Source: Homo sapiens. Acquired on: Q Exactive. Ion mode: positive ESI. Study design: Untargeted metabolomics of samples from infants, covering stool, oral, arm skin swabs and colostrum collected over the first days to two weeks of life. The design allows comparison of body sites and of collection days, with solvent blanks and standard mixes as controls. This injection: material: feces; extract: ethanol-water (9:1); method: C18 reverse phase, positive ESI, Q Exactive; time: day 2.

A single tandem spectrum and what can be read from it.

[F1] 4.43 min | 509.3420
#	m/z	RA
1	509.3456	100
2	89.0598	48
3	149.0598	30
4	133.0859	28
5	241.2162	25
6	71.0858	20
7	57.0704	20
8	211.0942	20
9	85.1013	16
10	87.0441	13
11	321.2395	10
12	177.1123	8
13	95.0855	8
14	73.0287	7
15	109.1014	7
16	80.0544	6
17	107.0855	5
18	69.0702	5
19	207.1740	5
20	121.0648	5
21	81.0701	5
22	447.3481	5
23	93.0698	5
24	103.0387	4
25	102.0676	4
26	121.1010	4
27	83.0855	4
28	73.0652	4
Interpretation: Fragments with one fitting formula: 121.1010 C9H13+, 109.1014 C8H13+, 107.0855 C8H11+, 103.0387 C4H7O3+, 95.0855 C7H11+, 93.0698 C7H9+, 89.0598 C4H9O2+, 87.0441 C4H7O2+, 85.1013 C6H13+, 83.0855 C6H11+, 81.0701 C6H9+, 73.0652 C4H9O+, 73.0287 C3H5O2+, 71.0858 C5H11+, 69.0702 C5H9+, 57.0704 C4H9+. Often a marker: 89.0598 (polyethylene glycol unit); isomers are possible. Formula candidates: C24H49N2O9+ (90% of fragment height).
